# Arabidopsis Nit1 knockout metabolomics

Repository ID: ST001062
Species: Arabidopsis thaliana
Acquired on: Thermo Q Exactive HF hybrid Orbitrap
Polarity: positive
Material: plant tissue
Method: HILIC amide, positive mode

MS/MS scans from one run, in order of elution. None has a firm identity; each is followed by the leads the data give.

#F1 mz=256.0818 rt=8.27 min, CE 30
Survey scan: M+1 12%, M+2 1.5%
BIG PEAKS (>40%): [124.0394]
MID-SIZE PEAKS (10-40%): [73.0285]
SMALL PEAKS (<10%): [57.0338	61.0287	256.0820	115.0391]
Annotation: [M]+ of C11H14NO6, probably ribosylnicotinic acid, O=C([O-])c1ccc[n+](C2OC(CO)C(O)C2O)c1.
Peak formulas, by exact mass: m/z 57.0338 C3H5O+ | m/z 73.0285 C3H5O2+ | m/z 124.0394 C6H6NO2+ (*[n+]1cccc(C(=O)[O-])c1) | m/z 256.0820 C11H14NO6+ (precursor)
Ranked candidates for C11H13NO6 [M]+: ribosylnicotinic acid, O=C([O-])c1ccc[n+](C2OC(CO)C(O)C2O)c1 (0.82) | something else (0.18)

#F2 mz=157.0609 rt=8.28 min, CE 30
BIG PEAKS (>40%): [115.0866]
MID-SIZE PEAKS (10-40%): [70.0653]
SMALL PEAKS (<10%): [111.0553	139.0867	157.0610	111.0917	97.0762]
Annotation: Ion formula C6H9N2O3+; adduct and structure open. Some main peaks are unassigned, so the spectrum may be mixed. The spectrum may be mixed.

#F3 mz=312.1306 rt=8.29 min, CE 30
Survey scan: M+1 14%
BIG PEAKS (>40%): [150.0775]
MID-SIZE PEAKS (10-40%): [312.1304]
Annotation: C12H18N5O5+; most likely C12H17N5O5 as [M+H]+. No structure assigned. A better scan would help confirm this.
Peak formulas, by exact mass: m/z 150.0775 C6H8N5+ | m/z 312.1304 C12H18N5O5+ (precursor)
Ranked candidates for C12H17N5O5 [M+H]+: CNc1ncnc2c1ncn2C1OC(CO)C(O)C(O)C1O (0.13) | Cn1cnc2c(ncn2C2OC(CO)C(O)C(O)C2O)c1=N (0.03) | something else (0.84)

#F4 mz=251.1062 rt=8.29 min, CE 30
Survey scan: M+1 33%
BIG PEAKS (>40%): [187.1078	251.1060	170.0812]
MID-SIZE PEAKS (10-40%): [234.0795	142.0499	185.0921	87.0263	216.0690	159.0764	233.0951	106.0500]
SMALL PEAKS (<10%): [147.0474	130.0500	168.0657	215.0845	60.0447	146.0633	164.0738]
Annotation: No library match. No formula scored well. Neutral losses: NH3 to 234.0795, H2O to 233.0951, H2O + NH3 to 216.0690. Fragments with one fitting formula: 159.0764 C6H11N2O3+, 130.0500 C5H8NO3+, 106.0500 C3H8NO3+, 60.0447 C2H6NO+.

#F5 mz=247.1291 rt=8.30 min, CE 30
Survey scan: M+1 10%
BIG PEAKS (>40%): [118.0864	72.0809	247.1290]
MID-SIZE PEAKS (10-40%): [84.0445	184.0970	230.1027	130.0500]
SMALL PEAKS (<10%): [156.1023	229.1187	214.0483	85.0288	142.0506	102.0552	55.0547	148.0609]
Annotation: [M+H]+ of C10H18N2O5, probably gamma-glutamylvaline, CC(C)C(NC(=O)CCC(N)C(=O)O)C(=O)O.
Peak formulas, by exact mass: m/z 72.0809 C4H10N+ valine immonium | m/z 84.0445 C4H6NO+ | m/z 118.0864 C5H12NO2+ (*NC(C(=O)O)C(C)C) | m/z 130.0500 C5H8NO3+ (*C(=O)CCC(N)C(=O)O) | m/z 184.0970 C9H14NO3+ loss of CH5NO2 | m/z 230.1027 C10H16NO5+ loss of NH3 | m/z 247.1290 C10H19N2O5+ (precursor)
Ranked candidates for C10H18N2O5 [M+H]+: gamma-glutamylvaline, CC(C)C(NC(=O)CCC(N)C(=O)O)C(=O)O (0.71) | 2-amino-5-[[(1S)-1-carboxybutyl]amino]-5-oxopentanoic acid, CCCC(NC(=O)CCC(N)C(=O)O)C(=O)O (0.04) | something else (0.25)

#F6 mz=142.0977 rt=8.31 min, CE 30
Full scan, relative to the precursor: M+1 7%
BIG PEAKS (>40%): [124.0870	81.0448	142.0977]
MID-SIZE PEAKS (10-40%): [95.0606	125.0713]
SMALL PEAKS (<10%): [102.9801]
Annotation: [M+H]+ of C6H11N3O, probably Histidinol, NC(CO)Cc1c[nH]cn1.
Peak formulas, by exact mass: m/z 81.0448 C4H5N2+ (*Cc1c[nH]cn1) | m/z 95.0606 C5H7N2+ loss of CH5NO | m/z 124.0870 C6H10N3+ loss of H2O | m/z 125.0713 C6H9N2O+ loss of NH3 | m/z 142.0977 C6H12N3O+ (precursor)
Ranked candidates for C6H11N3O [M+H]+: Histidinol, NC(CO)Cc1c[nH]cn1 (0.86) | something else (0.14)

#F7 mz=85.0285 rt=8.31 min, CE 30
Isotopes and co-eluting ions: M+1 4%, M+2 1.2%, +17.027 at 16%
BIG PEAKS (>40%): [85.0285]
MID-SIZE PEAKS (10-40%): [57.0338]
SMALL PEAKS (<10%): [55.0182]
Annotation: C4H5O2+; most likely C4H4O2 as [M+H]+. No structure assigned.
Peak formulas, by exact mass: m/z 55.0182 C3H3O+ loss of CH2O | m/z 57.0338 C3H5O+ loss of CO | m/z 85.0285 C4H5O2+ (precursor)
Ranked candidates for C4H6O3 [M+H-H2O]+: T-HCA, O=C(O)C=CCO (0.11) | something else (0.89)

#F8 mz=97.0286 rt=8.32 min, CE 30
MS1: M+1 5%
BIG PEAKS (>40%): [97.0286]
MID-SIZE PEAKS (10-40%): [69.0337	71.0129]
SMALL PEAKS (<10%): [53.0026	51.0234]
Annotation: C5H5O2+; most likely C5H4O2 as [M+H]+. No structure assigned.
Peak formulas, by exact mass: m/z 51.0234 C4H3+ loss of CH2O2 | m/z 53.0026 C3HO+ loss of C2H4O | m/z 69.0337 C4H5O+ loss of CO | m/z 71.0129 C3H3O2+ loss of C2H2 | m/z 97.0286 C5H5O2+ (precursor)
Ranked candidates for C5H4O2 [M+H]+: 4-Pyrone, O=c1ccocc1 (0.07) | 2,5-dioxabicyclo[4.1.0]hepta-1(6),3-diene, C1=COC2=C(C2)O1 (0.05) | something else (0.88)

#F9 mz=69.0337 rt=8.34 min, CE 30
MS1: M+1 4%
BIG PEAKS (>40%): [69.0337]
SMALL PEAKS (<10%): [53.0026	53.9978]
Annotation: Ion formula C4H5O+; adduct and structure open. May be an in-source fragment.
Peak formulas, by exact mass: m/z 53.0026 C3HO+ loss of CH4 | m/z 69.0337 C4H5O+ (precursor)

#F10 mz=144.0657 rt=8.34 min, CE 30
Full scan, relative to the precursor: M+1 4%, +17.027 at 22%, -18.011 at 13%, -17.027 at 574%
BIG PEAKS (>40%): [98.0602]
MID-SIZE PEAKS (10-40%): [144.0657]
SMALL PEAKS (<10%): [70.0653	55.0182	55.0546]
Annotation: Ion formula C6H10NO3+; adduct and structure open.
Peak formulas, by exact mass: m/z 55.0182 C3H3O+ loss of C3H7NO2 | m/z 70.0653 C4H8N+ loss of C2H2O3 | m/z 98.0602 C5H8NO+ loss of CH2O2 | m/z 144.0657 C6H10NO3+ (precursor)
Ranked candidates for C6H11NO4 [M+H-H2O]+: Aminoadipate, NC(CCCC(=O)O)C(=O)O (0.30) | something else (0.70)

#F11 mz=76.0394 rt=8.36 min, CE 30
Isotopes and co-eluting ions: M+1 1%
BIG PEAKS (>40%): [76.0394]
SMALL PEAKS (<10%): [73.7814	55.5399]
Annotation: Tentative composition C2H6NO2+. A better scan would help confirm this.

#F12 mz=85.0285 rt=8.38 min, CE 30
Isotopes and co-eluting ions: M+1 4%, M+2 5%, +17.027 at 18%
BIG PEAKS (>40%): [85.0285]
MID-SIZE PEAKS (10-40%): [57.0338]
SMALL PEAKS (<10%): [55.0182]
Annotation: C4H5O2+; most likely C4H4O2 as [M+H]+. No structure assigned.
Peak formulas, by exact mass: m/z 55.0182 C3H3O+ loss of CH2O | m/z 57.0338 C3H5O+ loss of CO | m/z 85.0285 C4H5O2+ (precursor)
Ranked candidates for C4H6O3 [M+H-H2O]+: T-HCA, O=C(O)C=CCO (0.11) | something else (0.89)

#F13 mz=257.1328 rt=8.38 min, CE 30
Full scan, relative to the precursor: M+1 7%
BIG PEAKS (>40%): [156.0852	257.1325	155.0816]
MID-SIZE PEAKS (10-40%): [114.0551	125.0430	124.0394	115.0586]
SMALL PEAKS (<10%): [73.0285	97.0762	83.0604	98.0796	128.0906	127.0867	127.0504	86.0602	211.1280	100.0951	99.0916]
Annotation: Ion formula C11H18N3O4+; adduct and structure open. Class: Carboxylic acids and derivatives. What was isolated is the M+1 isotope of that ion.

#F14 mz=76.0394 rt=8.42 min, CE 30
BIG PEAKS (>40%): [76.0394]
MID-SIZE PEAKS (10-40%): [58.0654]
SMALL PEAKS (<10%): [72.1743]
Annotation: Tentative composition C2H6NO2+. A better scan would help confirm this.

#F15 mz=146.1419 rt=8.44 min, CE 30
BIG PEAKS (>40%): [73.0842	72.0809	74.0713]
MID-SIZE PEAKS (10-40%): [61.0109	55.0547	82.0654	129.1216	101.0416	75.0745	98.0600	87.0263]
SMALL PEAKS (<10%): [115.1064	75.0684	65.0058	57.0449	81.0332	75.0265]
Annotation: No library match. No formula scored well. Fragments with one fitting formula: 74.0713 C2H8N3+, 72.0809 C4H10N+, 57.0449 C2H5N2+. The spectrum may be mixed.

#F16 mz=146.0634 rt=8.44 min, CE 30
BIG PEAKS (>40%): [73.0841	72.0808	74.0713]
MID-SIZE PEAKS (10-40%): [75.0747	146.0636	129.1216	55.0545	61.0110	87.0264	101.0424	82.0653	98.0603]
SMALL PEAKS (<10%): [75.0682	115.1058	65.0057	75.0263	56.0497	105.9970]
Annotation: Ion formula C6H12NOS+; adduct and structure open. The spectrum may be mixed.

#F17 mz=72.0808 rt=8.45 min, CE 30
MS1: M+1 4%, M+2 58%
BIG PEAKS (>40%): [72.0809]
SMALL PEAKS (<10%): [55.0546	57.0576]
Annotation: C4H10N+; most likely C4H9N as [M+H]+. No structure assigned.
Peak formulas, by exact mass: m/z 55.0546 C4H7+ loss of NH3 | m/z 72.0809 C4H10N+ (precursor)
Ranked candidates: Pyrrolidine, C1CCNC1 as [M+H]+ (0.25) | 1-amino-2-methylpropan-2-ol, CC(C)(O)CN as [M+H-H2O]+ (0.05) | something else (0.70)

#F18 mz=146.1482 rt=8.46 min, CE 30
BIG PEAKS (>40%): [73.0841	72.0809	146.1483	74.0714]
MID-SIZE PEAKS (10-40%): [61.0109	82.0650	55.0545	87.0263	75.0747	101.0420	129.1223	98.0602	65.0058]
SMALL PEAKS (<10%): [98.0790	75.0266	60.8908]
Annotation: Ion formula C6H17N4+; adduct and structure open. What was isolated is the M+1 isotope of that ion. The spectrum may be mixed.

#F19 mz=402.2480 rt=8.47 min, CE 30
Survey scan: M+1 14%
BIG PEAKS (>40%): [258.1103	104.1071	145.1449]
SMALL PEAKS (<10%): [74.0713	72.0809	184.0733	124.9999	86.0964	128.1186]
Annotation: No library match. Formula candidates: C19H33N5NaO3+ 0.14. Fragments with one fitting formula: 145.1449 C6H17N4+, 104.1071 C5H14NO+, 74.0713 C2H8N3+. Commonly read as 104.1071 (choline), though other structures fit.

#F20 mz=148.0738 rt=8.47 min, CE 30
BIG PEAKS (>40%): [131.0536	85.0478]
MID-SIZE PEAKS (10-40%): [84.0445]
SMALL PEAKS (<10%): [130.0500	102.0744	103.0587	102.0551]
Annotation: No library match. No formula scored well. Fragments with one fitting formula: 84.0445 C4H6NO+. Commonly read as 84.0445 (glutamate or glutamine fragment), though other structures fit. The spectrum may be mixed.

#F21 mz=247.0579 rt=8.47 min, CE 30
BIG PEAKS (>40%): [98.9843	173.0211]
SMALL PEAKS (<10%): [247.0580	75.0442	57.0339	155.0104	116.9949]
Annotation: [M+H]+ of C6H15O8P, probably glycero-3-phospho-(1'-glycerol), O=P(O)(OCC(O)CO)OCC(O)CO.
Peak formulas, by exact mass: m/z 98.9843 H4O4P+ | m/z 173.0211 C3H10O6P+ loss of C3H6O2 | m/z 247.0580 C6H16O8P+ (precursor)
Ranked candidates for C6H15O8P [M+H]+: glycero-3-phospho-(1'-glycerol), O=P(O)(OCC(O)CO)OCC(O)CO (0.72) | O=P(O)(OCC(O)CO)OC(CO)CO (0.04) | something else (0.24)

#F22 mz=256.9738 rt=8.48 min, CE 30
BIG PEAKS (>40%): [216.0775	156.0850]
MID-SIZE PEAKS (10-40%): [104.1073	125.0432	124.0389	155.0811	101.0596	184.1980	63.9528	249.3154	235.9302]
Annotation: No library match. No formula scored well.

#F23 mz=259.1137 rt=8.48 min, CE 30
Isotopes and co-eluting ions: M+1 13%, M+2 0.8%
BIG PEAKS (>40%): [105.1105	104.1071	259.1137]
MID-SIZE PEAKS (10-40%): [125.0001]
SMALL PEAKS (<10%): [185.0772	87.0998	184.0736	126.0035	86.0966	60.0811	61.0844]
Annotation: Ion formula C8H21NO6P+; adduct and structure open. What was isolated is the M+1 isotope of that ion.

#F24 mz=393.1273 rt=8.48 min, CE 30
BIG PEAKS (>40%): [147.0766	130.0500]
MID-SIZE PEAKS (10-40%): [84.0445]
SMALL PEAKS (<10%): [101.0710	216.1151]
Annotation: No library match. Formula candidates: C22H21N2O3S+ 0.87. Top candidate: [M+H]+ of C22H20N2O3S. Assuming C22H21N2O3S+: fragments: 147.0766 C5H11N2O3+, 130.0500 C5H8NO3+, 101.0710 C4H9N2O+, 84.0445 C4H6NO+.

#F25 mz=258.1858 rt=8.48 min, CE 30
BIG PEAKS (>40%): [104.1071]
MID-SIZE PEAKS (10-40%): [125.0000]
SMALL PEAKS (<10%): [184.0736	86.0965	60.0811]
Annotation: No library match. Formula candidates: C17H24NO+ 0.82. Assuming C17H24NO+: fragment formulas: 104.1071 C5H14NO+, 86.0965 C5H12N+. The spectrum may be mixed.
